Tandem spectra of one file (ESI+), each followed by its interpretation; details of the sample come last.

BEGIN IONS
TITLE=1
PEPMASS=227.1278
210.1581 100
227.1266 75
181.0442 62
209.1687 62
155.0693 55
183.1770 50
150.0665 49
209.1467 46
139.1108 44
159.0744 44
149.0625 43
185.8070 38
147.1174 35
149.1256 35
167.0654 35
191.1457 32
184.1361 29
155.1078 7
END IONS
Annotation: Tentative composition C12H19O4+. Possibly formed in the source. Much of the strong signal is not assigned to this ion. It comes off at 2.9 min.

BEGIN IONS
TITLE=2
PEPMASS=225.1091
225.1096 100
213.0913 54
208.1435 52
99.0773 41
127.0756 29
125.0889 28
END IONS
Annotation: Tentative composition C10H18NaO4+. This ion alone may not settle the call. Much of the strong signal is not assigned to this ion. It comes off at 3.6 min.

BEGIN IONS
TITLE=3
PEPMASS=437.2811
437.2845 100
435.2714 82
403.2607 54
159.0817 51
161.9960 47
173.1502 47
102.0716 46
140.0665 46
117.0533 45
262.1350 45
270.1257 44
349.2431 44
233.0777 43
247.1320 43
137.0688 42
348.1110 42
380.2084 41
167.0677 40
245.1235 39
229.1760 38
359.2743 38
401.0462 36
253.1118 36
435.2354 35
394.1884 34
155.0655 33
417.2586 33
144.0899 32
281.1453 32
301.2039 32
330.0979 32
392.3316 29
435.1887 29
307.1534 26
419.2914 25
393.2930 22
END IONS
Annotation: Losses from the precursor: CO2 to 393.2930. By mass alone: 117.0533 C5H9O3+. No confident formula. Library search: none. It comes off at 4.1 min.

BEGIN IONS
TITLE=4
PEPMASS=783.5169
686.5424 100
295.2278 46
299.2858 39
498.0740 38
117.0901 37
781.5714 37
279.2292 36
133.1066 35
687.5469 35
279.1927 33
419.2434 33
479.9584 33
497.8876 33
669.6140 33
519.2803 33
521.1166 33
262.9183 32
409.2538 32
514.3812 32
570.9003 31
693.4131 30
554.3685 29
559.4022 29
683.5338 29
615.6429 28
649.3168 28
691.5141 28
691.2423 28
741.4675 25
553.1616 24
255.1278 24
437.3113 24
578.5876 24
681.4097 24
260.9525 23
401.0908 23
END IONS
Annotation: Losses from the precursor: C3H6 to 741.4675. No confident formula. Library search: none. It comes off at 7.8 min.

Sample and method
Source: Homo sapiens
Mass spectrometer: maXis
Run details: material: skin swab, Arm; treatment: personal products resumed; clinical group: healthy; method: C18 positive ESI, maXis Q-TOF; time: week 9
Title: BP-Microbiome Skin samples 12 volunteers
